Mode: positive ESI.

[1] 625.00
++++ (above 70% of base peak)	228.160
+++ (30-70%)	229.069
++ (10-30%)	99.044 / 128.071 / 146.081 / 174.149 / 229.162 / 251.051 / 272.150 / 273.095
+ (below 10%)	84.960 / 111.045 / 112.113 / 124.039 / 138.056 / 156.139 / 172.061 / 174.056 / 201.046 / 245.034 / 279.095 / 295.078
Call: Reads as inorganic or metal-containing ion. A better scan would help confirm this. RT 2.6 min.

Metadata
Source given for the study: cover crops
Setting: hydroponic
Material: root exudate
Method: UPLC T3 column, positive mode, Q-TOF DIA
Project: CoverCrop RootExudates LCMS/MS DIA
Keywords: cover crops, root exudates
